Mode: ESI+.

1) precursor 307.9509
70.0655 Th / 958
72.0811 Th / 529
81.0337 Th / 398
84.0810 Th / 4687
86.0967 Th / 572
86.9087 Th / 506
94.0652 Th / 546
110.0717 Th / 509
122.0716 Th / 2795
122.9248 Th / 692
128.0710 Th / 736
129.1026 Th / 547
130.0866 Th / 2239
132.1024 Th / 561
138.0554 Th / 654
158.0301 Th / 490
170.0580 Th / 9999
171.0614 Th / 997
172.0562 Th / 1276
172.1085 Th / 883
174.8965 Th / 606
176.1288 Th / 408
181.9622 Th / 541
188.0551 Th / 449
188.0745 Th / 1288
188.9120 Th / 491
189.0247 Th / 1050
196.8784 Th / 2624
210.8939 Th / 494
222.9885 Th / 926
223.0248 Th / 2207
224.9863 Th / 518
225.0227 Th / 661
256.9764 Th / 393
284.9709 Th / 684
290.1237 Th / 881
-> By mass alone: 94.0652 C6H8N+, 86.0967 C5H12N+, 84.0810 C5H10N+, 72.0811 C4H10N+, 70.0655 C4H8N+. Possible markers: 84.0810 (lysine or pipecolate immonium). No formula scored well. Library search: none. Retention 15 s.

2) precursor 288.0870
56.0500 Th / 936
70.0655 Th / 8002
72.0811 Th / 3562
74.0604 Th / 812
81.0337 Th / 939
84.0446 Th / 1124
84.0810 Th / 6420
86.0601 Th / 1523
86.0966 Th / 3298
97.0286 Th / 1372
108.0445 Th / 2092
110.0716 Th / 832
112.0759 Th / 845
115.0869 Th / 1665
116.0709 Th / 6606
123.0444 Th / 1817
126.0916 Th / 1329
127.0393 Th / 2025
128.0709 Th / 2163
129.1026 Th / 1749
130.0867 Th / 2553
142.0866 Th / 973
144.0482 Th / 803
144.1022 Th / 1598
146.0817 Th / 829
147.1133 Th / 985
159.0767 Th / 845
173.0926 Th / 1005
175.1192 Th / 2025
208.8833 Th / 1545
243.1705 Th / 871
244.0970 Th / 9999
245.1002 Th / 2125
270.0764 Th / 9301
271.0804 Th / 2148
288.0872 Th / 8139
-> Likely formula C15H13NO5 ([M+H]+, ion C15H14NO5+). Retention 27 s.

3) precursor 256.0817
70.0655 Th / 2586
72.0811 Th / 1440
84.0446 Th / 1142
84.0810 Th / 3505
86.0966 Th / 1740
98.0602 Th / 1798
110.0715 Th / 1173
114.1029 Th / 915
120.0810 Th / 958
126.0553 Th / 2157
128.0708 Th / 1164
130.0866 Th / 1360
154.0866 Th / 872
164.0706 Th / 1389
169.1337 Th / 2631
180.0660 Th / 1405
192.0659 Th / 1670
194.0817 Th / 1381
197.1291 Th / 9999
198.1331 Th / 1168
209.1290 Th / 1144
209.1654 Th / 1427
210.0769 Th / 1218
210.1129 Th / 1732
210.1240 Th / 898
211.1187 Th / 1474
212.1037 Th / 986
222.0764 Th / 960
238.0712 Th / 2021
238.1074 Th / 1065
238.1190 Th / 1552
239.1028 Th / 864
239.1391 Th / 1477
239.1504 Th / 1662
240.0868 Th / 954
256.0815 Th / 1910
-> Tentative composition C11H14NO6+. Retention 27 s.

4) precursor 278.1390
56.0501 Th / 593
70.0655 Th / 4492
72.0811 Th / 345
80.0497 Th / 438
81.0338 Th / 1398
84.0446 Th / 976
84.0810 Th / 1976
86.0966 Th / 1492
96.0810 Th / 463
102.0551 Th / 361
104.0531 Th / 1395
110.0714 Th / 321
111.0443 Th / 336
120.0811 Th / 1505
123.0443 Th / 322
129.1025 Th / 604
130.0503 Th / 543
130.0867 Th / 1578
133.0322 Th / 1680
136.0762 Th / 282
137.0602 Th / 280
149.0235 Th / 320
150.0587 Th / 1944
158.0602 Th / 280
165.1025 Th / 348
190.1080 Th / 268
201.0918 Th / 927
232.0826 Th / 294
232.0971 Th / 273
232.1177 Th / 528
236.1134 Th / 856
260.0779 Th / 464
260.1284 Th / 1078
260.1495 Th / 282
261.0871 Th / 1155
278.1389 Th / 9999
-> Tentative composition C15H20NO4+. Another ion of the same compound would help confirm this. Retention 32 s.
Fragment ions: 278.1389 = C15H20NO4+ (precursor); 260.1284 = C15H18NO3+; 232.0971 = C13H14NO3+; 201.0918 = C13H13O2+; 190.1080 = C8H16NO4+; 158.0602 = C10H8NO+; 149.0235 = C8H5O3+; 137.0602 = C8H9O2+; 136.0762 = C8H10NO+; 130.0867 = C6H12NO2+; 130.0503 = C5H8NO3+; 123.0443 = C7H7O2+; 120.0811 = C8H10N+; 111.0443 = C6H7O2+; 102.0551 = C4H8NO2+; 96.0810 = C6H10N+; 86.0966 = C5H12N+; 84.0810 = C5H10N+; 84.0446 = C4H6NO+; 81.0338 = C5H5O+; 80.0497 = C5H6N+; 72.0811 = C4H10N+; 70.0655 = C4H8N+; 56.0501 = C3H6N+

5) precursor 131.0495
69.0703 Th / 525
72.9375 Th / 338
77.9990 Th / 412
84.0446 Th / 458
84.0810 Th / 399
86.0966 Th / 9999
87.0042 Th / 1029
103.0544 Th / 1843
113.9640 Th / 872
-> Mass differences fit CO to 103.0544. By mass alone: 103.0544 C8H7+, 69.0703 C5H9+. No formula scored well. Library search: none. Retention 33 s.

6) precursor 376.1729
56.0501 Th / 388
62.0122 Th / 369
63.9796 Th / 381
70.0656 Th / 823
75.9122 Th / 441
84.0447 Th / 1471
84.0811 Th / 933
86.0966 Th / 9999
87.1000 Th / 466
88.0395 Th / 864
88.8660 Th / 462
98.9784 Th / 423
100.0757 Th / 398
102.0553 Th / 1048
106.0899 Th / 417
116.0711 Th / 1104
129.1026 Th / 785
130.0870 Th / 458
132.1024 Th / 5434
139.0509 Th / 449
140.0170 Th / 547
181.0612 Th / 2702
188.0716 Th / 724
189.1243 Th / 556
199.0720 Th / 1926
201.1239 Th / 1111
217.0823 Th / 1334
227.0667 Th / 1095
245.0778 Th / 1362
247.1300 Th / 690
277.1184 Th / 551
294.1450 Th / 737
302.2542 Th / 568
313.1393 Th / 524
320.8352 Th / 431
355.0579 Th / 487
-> Tentatively Glu-Asp-Ile, CCC(C)C(NC(=O)C(CC(=O)O)NC(=O)C(N)CCC(=O)O)C(=O)O or a related isomer (C15H25N3O8, [M+H]+). Likely class: Polypeptides. Retention 63 s.
Structure candidates for C15H25N3O8 [M+H]+, most likely first: Glu-Asp-Ile, CCC(C)C(NC(=O)C(CC(=O)O)NC(=O)C(N)CCC(=O)O)C(=O)O, p=28%; Glu-Asp-Leu, CC(C)CC(NC(=O)C(CC(=O)O)NC(=O)C(N)CCC(=O)O)C(=O)O, p=5%; none of these, p=67%
Fragment ions: 313.1393 = C14H21N2O6+; 294.1450 = C14H20N3O4+; 277.1184 = C14H17N2O4+; 247.1300 = C10H19N2O5+; 245.0778 = C9H13N2O6+; 227.0667 = C9H11N2O5+; 217.0823 = C8H13N2O5+; 201.1239 = C9H17N2O3+; 199.0720 = C8H11N2O4+; 189.1243 = C8H17N2O3+; 188.0716 = C11H10NO2+; 181.0612 = C8H9N2O3+; 139.0509 = C6H7N2O2+; 132.1024 = C6H14NO2+; 130.0870 = C6H12NO2+; 129.1026 = C6H13N2O+; 116.0711 = C5H10NO2+; 102.0553 = C4H8NO2+; 88.0395 = C3H6NO2+; 86.0966 = C5H12N+; 84.0811 = C5H10N+; 84.0447 = C4H6NO+; 70.0656 = C4H8N+

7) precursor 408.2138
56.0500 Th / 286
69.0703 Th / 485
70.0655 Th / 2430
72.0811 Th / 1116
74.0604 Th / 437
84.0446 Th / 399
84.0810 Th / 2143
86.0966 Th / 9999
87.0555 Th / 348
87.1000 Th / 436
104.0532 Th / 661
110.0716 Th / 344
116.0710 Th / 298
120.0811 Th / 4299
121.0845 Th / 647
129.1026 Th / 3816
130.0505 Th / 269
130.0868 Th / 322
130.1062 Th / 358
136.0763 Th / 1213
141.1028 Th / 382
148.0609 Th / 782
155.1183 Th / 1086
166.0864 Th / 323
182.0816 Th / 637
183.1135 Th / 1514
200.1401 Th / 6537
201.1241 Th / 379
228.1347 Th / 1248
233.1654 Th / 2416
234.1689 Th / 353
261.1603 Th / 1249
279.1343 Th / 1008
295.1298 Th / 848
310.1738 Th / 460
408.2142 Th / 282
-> Tentatively Leu-Phe-Glu, CC(C)CC(N)C(=O)NC(Cc1ccccc1)C(=O)NC(CCC(=O)O)C(=O)O or a related isomer (C20H29N3O6, [M+H]+). Likely class: Polypeptides. Retention 136 s.
Structure candidates for C20H29N3O6 [M+H]+, most likely first: Ile-Phe-Glu, CCC(C)C(N)C(=O)NC(Cc1ccccc1)C(=O)NC(CCC(=O)O)C(=O)O, p=17%; Leu-Phe-Glu, CC(C)CC(N)C(=O)NC(Cc1ccccc1)C(=O)NC(CCC(=O)O)C(=O)O, p=12%; none of these, p=71%
Fragment ions: 408.2142 = C20H30N3O6+ (precursor); 295.1298 = C14H19N2O5+; 279.1343 = C14H19N2O4+; 261.1603 = C15H21N2O2+; 233.1654 = C14H21N2O+; 228.1347 = C10H18N3O3+; 200.1401 = C9H18N3O2+; 183.1135 = C9H15N2O2+; 182.0816 = C9H12NO3+; 155.1183 = C8H15N2O+; 148.0609 = C5H10NO4+; 136.0763 = C8H10NO+; 129.1026 = C6H13N2O+; 120.0811 = C8H10N+; 86.0966 = C5H12N+; 84.0810 = C5H10N+; 74.0604 = C3H8NO+; 72.0811 = C4H10N+; 70.0655 = C4H8N+; 69.0703 = C5H9+

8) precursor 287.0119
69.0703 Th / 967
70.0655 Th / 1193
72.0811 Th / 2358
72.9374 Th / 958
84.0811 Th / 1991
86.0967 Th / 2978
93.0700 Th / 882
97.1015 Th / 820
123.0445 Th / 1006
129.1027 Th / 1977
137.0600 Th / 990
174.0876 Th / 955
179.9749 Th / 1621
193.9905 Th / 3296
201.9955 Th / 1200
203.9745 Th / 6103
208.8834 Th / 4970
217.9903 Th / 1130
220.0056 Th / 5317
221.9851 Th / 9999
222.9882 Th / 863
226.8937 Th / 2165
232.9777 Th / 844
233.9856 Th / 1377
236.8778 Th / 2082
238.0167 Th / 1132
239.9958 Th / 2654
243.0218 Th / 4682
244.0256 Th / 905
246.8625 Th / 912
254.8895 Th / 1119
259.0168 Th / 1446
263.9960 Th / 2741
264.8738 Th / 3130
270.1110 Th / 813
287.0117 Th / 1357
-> Likely iron adduct ion: FeC12H11N2O3+. Retention 147 s.

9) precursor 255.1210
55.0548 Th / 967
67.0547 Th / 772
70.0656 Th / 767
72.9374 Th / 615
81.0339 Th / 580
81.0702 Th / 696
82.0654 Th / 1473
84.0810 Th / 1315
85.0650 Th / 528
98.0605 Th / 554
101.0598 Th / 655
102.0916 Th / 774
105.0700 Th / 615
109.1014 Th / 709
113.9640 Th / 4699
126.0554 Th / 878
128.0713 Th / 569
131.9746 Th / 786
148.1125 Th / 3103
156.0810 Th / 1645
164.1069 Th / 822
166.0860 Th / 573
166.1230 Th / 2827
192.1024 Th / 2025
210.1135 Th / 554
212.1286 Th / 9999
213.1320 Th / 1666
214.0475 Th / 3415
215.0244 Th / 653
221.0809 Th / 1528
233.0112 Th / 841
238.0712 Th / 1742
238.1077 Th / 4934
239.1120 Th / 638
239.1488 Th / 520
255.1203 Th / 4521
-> By mass alone: 156.0810 C11H10N+, 148.1125 C10H14N+, 109.1014 C8H13+, 105.0700 C8H9+, 102.0916 C5H12NO+, 101.0598 C5H9O2+, 98.0605 C5H8NO+, 85.0650 C5H9O+, 84.0810 C5H10N+, 82.0654 C5H8N+, 81.0702 C6H9+, 70.0656 C4H8N+, 67.0547 C5H7+, 55.0548 C4H7+. No formula scored well. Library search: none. Retention 148 s.

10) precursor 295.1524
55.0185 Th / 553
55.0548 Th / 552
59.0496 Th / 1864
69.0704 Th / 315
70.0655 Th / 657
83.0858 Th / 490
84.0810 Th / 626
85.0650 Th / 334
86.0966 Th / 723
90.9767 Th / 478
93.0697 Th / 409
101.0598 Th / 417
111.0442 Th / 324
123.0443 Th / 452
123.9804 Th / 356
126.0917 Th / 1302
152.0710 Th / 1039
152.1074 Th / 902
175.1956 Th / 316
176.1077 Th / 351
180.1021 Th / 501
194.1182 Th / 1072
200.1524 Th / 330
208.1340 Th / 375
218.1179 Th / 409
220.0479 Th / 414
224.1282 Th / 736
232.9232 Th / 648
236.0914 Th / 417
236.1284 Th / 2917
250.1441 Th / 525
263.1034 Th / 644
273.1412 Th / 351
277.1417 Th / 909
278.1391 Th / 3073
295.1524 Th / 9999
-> Mass differences fit H2O to 277.1417. By mass alone: 152.1074 C9H14NO+, 126.0917 C7H12NO+, 123.0443 C7H7O2+, 111.0442 C6H7O2+, 101.0598 C5H9O2+, 93.0697 C7H9+, 86.0966 C5H12N+, 85.0650 C5H9O+, 84.0810 C5H10N+, 83.0858 C6H11+, 70.0655 C4H8N+, 69.0704 C5H9+, 59.0496 C3H7O+, 55.0548 C4H7+, 55.0185 C3H3O+. Possible markers: 86.0966 (leucine or isoleucine immonium), 84.0810 (lysine or pipecolate immonium), 70.0655 (proline immonium). No formula scored well. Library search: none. Retention 172 s.

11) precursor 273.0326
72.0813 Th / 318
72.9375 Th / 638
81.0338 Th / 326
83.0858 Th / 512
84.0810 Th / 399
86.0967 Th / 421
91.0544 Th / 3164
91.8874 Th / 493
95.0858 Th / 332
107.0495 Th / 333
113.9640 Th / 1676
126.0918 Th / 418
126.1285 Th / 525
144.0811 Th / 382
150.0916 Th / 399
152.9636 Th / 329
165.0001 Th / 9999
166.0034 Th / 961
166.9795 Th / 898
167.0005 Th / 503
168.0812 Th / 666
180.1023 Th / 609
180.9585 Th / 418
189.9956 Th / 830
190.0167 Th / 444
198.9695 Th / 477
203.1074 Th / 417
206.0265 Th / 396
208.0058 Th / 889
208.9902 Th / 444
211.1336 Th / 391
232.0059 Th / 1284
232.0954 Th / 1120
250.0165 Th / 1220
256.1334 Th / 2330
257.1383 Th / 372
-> Likely iron adduct ion: FeC12H13N2O2+. Retention 177 s.

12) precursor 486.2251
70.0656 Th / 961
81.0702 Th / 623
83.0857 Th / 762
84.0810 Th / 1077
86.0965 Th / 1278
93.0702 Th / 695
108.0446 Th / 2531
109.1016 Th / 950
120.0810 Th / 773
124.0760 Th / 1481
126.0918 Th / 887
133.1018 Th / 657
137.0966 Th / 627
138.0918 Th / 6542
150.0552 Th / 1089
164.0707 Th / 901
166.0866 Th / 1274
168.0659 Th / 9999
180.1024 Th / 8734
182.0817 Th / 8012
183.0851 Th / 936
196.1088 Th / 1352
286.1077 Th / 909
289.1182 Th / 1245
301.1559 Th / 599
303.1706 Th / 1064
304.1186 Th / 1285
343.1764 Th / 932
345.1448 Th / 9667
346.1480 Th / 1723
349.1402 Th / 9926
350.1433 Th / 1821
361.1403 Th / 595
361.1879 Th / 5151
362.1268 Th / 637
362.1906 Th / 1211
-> By mass alone: 168.0659 C8H10NO3+, 138.0918 C8H12NO+, 137.0966 C9H13O+, 133.1018 C10H13+, 126.0918 C7H12NO+, 124.0760 C7H10NO+, 120.0810 C8H10N+, 109.1016 C8H13+, 108.0446 C6H6NO+, 93.0702 C7H9+, 86.0965 C5H12N+, 84.0810 C5H10N+, 83.0857 C6H11+, 81.0702 C6H9+, 70.0656 C4H8N+. No formula scored well. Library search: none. Retention 194 s.

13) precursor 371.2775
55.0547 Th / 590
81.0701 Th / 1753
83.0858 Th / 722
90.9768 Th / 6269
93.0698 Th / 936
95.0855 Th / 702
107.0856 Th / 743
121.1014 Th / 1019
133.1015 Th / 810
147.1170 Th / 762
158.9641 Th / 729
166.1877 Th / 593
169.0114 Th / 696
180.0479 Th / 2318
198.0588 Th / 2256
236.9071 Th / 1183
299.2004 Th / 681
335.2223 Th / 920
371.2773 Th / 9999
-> By mass alone: 147.1170 C11H15+, 133.1015 C10H13+, 121.1014 C9H13+, 107.0856 C8H11+, 95.0855 C7H11+, 93.0698 C7H9+, 83.0858 C6H11+, 81.0701 C6H9+, 55.0547 C4H7+. No formula scored well. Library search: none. Retention 240 s.

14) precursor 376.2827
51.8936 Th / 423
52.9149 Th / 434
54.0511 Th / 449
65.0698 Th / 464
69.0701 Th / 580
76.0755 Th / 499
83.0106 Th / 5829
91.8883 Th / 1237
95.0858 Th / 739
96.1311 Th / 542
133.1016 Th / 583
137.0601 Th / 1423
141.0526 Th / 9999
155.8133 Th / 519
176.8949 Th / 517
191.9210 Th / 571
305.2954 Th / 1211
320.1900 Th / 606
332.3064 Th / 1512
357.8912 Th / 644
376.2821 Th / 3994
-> Likely formula C21H39NO3 ([M+Na]+, ion C21H39NNaO3+). Another ion of the same compound would help confirm this. Retention 270 s.
Fragment ions: 376.2821 = C21H39NNaO3+ (precursor); 141.0526 = C5H10NaO3+; 137.0601 = C8H9O2+; 133.1016 = C10H13+; 95.0858 = C7H11+; 83.0106 = C2H4NaO2+; 76.0755 = C3H10NO+; 69.0701 = C5H9+

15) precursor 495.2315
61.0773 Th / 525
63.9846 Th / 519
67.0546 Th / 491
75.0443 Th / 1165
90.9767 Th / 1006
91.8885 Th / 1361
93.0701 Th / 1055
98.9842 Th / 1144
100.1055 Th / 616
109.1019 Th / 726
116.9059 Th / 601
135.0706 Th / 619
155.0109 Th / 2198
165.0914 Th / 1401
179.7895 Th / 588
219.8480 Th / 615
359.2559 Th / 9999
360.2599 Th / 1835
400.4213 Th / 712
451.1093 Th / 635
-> By mass alone: 109.1019 C8H13+, 93.0701 C7H9+, 75.0443 C3H7O2+. Tentative formulas, best first: C22H36N2NaO9+ (50% of fragment height). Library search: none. Retention 362 s.

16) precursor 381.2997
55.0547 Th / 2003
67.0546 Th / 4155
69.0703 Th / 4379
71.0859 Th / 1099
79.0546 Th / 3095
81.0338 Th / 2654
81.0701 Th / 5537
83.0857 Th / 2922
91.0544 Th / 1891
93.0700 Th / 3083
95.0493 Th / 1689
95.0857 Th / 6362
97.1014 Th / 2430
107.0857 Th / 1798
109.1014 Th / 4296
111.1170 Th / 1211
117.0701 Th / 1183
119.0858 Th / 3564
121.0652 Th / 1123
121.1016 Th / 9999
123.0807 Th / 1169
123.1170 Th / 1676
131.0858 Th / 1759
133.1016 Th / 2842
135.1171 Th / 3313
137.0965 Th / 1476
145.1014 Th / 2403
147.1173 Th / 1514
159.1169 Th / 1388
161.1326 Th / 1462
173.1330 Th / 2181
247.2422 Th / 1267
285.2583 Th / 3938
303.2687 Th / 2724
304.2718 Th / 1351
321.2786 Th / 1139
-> Likely formula C23H40O4 ([M+H]+, ion C23H41O4+). Retention 403 s.
Fragment ions: 321.2786 = C21H37O2+; 303.2687 = C21H35O+; 285.2583 = C21H33+; 247.2422 = C18H31+; 173.1330 = C13H17+; 161.1326 = C12H17+; 159.1169 = C12H15+; 147.1173 = C11H15+; 145.1014 = C11H13+; 137.0965 = C9H13O+; 135.1171 = C10H15+; 133.1016 = C10H13+; 131.0858 = C10H11+; 123.1170 = C9H15+; 123.0807 = C8H11O+; 121.1016 = C9H13+; 121.0652 = C8H9O+; 119.0858 = C9H11+; 117.0701 = C9H9+; 111.1170 = C8H15+; 109.1014 = C8H13+; 107.0857 = C8H11+; 97.1014 = C7H13+; 95.0857 = C7H11+; 95.0493 = C6H7O+; 93.0700 = C7H9+; 91.0544 = C7H7+; 83.0857 = C6H11+; 81.0701 = C6H9+; 81.0338 = C5H5O+; 79.0546 = C6H7+; 71.0859 = C5H11+; 69.0703 = C5H9+; 67.0546 = C5H7+; 55.0547 = C4H7+

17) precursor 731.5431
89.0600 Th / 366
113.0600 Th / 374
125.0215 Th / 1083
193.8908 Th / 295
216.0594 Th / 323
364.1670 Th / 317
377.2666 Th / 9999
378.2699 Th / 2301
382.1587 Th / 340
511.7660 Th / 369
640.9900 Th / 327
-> Likely formula C21H38O4 ([2M+Na]+, ion C42H76NaO8+). Another ion of the same compound would help confirm this. Retention 407 s.
Fragment ions: 377.2666 = C21H38NaO4+; 125.0215 = C4H6NaO3+

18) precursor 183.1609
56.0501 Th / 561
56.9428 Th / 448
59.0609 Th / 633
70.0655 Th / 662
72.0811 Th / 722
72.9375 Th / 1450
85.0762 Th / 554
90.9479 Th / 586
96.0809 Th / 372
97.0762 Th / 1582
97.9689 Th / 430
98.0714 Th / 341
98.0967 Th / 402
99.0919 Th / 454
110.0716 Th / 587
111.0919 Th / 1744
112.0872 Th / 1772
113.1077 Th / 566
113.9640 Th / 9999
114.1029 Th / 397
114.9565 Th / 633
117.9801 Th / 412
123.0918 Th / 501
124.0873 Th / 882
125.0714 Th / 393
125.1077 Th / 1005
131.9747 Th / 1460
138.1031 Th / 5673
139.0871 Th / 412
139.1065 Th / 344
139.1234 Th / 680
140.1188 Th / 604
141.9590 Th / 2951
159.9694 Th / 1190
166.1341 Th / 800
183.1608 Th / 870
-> Tentative composition C9H19N4+. The call may need more than this one scan. Some main peaks are unassigned, so the spectrum may be mixed. Retention 424 s.

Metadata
Sample origin: Homo sapiens
Acquired on: Q Exactive
Study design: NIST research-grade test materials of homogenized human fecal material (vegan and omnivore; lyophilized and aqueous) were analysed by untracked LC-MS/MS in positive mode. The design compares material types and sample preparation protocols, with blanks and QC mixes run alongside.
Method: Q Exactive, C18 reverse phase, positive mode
Material form: aqueous
Extract: methanol-water (1:1)
Treatment: omnivore diet
Material: feces
Data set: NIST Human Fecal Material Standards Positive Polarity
